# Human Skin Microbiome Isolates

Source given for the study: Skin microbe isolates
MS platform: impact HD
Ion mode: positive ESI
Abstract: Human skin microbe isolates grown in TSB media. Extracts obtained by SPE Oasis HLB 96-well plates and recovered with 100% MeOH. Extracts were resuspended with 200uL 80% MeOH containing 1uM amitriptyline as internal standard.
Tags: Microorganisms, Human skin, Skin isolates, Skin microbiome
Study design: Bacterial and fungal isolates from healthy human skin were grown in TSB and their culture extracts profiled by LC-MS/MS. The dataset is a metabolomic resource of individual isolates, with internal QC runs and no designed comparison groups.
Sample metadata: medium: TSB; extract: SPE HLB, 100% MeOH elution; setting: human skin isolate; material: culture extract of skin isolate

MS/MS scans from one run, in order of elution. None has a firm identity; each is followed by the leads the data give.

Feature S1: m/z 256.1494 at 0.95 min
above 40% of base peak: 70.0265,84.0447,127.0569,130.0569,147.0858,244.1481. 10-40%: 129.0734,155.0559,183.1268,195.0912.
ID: Low-mass fragments fit 84.0447 C4H6NO+. Often a marker: 84.0447 (glutamate or glutamine fragment); isomers are possible. No formula scored well. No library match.

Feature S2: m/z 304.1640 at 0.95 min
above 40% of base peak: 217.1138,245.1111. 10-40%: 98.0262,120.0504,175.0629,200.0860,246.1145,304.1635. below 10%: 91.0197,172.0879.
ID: Probably not a sample metabolite as such: magnesium adduct ion, MgC14H29O3Cl+. This scan alone may not settle the call.

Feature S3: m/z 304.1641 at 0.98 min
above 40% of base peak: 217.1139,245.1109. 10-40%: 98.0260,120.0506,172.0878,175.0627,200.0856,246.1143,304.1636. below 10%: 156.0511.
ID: Probably not a sample metabolite as such: magnesium adduct ion, MgC14H29O3Cl+. This scan alone may not settle the call.

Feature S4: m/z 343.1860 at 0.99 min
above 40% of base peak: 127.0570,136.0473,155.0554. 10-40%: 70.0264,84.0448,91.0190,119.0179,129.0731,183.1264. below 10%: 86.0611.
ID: Low-mass fragments fit 84.0448 C4H6NO+. Often a marker: 84.0448 (glutamate or glutamine fragment); isomers are possible. No formula scored well. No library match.

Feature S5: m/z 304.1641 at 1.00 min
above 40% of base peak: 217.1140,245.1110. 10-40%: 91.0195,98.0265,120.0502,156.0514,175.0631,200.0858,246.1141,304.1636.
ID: Probably not a sample metabolite as such: magnesium adduct ion, MgC14H29O3Cl+.

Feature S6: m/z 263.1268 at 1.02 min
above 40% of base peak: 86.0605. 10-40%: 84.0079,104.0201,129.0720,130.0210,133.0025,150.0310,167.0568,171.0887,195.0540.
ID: Low-mass fragments fit 167.0568 C6H7N4O2+, 86.0605 C4H8NO+, 84.0079 C3H2NO2+. No formula scored well. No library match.

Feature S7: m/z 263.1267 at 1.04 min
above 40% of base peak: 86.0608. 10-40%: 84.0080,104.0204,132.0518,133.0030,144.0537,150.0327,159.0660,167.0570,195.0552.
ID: Low-mass fragments fit 84.0080 C3H2NO2+. No formula scored well. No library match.

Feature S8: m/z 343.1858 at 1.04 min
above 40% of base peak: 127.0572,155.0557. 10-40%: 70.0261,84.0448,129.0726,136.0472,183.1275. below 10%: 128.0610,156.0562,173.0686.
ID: Low-mass fragments fit 84.0448 C4H6NO+. No formula scored well. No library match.

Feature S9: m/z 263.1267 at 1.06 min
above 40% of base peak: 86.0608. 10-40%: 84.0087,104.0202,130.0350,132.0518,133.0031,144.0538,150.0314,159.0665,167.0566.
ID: Low-mass fragments fit 167.0566 C6H7N4O2+, 159.0665 C8H7N4+. No formula scored well. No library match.

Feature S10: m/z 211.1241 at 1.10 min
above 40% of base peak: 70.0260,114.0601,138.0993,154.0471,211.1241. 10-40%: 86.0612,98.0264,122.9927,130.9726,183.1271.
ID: No formula scored well. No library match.

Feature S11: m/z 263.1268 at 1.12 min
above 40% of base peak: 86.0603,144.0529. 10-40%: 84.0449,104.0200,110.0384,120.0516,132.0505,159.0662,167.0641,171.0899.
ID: Low-mass fragments fit 159.0662 C8H7N4+, 86.0603 C4H8NO+, 84.0449 C4H6NO+. Often a marker: 84.0449 (glutamate or glutamine fragment); isomers are possible. No formula scored well. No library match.

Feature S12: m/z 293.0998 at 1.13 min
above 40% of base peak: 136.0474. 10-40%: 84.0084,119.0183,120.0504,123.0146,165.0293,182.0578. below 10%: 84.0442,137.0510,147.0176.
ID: Low-mass fragments fit 84.0442 C4H6NO+, 84.0084 C3H2NO2+. No formula scored well. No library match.

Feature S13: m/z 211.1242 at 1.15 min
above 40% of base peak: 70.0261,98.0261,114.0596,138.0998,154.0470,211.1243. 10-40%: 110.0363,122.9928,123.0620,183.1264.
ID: No formula scored well. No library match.

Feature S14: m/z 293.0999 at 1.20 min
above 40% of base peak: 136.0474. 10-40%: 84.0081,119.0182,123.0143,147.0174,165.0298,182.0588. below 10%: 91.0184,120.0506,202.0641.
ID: Low-mass fragments fit 84.0081 C3H2NO2+. No formula scored well. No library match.

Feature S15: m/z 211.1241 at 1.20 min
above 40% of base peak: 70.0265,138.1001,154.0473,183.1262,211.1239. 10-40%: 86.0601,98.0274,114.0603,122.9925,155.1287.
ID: No formula scored well. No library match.

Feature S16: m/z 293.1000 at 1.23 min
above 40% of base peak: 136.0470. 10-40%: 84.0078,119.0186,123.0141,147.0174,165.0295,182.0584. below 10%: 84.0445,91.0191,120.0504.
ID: Low-mass fragments fit 84.0445 C4H6NO+, 84.0078 C3H2NO2+. No formula scored well. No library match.

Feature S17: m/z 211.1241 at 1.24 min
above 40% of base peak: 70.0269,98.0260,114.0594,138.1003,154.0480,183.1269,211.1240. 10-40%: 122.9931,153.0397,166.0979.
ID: No formula scored well. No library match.

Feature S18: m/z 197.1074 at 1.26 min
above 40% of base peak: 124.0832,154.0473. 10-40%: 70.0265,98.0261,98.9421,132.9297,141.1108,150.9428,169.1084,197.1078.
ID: No formula scored well. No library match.

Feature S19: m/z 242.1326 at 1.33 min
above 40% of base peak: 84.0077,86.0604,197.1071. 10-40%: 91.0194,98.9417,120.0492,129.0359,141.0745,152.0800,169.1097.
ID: Low-mass fragments fit 86.0604 C4H8NO+. No formula scored well. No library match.

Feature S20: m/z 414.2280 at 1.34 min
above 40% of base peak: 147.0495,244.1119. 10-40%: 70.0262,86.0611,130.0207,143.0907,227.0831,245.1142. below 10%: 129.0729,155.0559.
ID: Probably not a sample metabolite as such: magnesium adduct ion, MgC18H36N3O4S+.

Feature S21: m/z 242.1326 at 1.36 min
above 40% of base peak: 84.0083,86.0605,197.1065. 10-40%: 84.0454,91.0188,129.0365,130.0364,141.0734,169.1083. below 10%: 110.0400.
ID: Low-mass fragments fit 86.0605 C4H8NO+. No formula scored well. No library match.

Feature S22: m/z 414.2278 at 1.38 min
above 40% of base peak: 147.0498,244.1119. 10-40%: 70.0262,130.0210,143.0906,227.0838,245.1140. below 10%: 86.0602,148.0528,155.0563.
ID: Probably not a sample metabolite as such: magnesium adduct ion, MgC18H36N3O4S+.

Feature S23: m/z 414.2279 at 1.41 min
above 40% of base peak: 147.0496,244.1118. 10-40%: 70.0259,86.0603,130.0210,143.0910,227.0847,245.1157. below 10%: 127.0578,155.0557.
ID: Probably not a sample metabolite as such: magnesium adduct ion, MgC18H36N3O4S+.

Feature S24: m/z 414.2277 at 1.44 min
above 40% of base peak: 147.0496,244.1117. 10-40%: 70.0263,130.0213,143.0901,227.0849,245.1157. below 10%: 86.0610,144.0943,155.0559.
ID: Probably not a sample metabolite as such: magnesium adduct ion, MgC18H36N3O4S+.

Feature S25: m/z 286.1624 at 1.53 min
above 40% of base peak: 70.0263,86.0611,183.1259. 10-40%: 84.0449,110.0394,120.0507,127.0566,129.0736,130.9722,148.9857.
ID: Low-mass fragments fit 84.0449 C4H6NO+. Often a marker: 84.0449 (glutamate or glutamine fragment); isomers are possible. No formula scored well. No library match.

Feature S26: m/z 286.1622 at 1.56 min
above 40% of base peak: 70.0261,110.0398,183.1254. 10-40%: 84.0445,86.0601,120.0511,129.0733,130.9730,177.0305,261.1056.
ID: Low-mass fragments fit 86.0601 C4H8NO+, 84.0445 C4H6NO+. Often a marker: 84.0445 (glutamate or glutamine fragment); isomers are possible. No formula scored well. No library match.

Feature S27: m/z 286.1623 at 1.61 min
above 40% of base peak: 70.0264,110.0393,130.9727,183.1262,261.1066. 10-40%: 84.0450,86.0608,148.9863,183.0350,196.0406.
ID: No formula scored well. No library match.

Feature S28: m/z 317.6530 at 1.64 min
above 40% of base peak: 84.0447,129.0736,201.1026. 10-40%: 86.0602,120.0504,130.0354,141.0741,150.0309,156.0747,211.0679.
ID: Low-mass fragments fit 86.0602 C4H8NO+, 84.0447 C4H6NO+. Often a marker: 84.0447 (glutamate or glutamine fragment); isomers are possible. No formula scored well. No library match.

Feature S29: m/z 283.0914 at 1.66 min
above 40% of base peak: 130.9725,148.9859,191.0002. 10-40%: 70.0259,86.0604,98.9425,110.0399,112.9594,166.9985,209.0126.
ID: Low-mass fragments fit 86.0604 C4H8NO+. No formula scored well. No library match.

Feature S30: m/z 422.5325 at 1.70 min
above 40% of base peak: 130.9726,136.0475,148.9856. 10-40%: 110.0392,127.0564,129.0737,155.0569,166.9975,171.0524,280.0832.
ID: Reads as inorganic or metal-containing ion. This scan alone may not settle the call.

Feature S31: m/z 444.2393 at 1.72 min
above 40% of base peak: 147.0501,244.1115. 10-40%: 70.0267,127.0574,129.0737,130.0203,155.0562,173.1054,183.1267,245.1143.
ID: No formula scored well. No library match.

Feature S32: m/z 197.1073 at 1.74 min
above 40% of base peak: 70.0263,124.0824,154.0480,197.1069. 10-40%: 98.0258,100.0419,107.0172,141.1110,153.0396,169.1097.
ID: No formula scored well. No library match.

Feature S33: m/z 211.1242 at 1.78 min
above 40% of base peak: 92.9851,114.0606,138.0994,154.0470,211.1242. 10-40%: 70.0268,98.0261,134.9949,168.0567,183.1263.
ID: No formula scored well. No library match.

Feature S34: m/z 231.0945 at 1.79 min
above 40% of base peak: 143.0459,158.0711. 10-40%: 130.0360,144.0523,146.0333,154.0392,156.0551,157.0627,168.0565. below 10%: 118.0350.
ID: No formula scored well. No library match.
